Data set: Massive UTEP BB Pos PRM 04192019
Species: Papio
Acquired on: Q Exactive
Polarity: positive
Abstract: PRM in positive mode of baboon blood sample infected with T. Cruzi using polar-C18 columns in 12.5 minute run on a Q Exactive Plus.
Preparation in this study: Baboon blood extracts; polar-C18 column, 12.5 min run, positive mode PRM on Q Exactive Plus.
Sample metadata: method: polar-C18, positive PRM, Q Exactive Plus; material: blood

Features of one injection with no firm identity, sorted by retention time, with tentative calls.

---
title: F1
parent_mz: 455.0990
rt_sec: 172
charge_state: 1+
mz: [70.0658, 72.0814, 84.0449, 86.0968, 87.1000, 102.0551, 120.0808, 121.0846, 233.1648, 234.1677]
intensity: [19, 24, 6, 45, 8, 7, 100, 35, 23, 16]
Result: Small ions: 102.0551 C4H8NO2+, 86.0968 C5H12N+, 84.0449 C4H6NO+, 72.0814 C4H10N+, 70.0658 C4H8N+. No confident formula. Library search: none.

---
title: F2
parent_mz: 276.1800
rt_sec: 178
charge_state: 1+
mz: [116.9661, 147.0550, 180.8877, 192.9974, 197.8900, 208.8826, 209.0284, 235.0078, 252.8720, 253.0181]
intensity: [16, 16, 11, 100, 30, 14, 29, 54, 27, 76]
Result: Composition C13H26NO5+; not identified further. This scan alone may not settle the call. Some main peaks are unassigned, so the spectrum may be mixed.

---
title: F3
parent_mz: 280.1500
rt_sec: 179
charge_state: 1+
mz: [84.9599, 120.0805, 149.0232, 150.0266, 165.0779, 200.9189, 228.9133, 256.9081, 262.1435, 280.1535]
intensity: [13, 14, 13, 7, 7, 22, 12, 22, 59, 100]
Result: Likely inorganic or metal-containing ion. This scan alone may not settle the call.

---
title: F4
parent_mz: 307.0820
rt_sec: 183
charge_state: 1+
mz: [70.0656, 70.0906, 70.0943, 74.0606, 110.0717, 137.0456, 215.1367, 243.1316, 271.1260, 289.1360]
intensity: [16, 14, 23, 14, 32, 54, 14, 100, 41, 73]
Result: Small ions: 74.0606 C3H8NO+, 70.0656 C4H8N+. No confident formula. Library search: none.

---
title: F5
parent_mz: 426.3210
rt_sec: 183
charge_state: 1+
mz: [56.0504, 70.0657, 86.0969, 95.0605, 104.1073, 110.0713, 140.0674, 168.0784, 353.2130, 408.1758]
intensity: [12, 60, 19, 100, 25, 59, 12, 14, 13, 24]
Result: Small ions: 104.1073 C5H14NO+, 95.0605 C5H7N2+, 86.0969 C5H12N+, 70.0657 C4H8N+, 56.0504 C3H6N+. No confident formula. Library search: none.

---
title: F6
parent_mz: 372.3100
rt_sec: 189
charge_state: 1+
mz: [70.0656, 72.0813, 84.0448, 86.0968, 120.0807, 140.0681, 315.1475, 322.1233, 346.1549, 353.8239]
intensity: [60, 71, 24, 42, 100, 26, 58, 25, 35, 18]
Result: Ion formula probably C21H42NO4+. This scan alone may not settle the call.

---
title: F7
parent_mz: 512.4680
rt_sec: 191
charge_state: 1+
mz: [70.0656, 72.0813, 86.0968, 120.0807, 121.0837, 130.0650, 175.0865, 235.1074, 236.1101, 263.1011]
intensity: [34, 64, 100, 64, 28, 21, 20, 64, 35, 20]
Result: Small ions: 86.0968 C5H12N+, 72.0813 C4H10N+, 70.0656 C4H8N+. No confident formula. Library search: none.

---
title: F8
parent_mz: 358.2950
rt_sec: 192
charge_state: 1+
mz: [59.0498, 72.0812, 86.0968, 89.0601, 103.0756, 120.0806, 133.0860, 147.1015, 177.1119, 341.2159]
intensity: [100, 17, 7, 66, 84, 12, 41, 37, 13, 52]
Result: Fragments: 147.1015 C7H15O3+, 103.0756 C5H11O2+, 59.0498 C3H7O+. Ion formula probably C20H40NO4+.
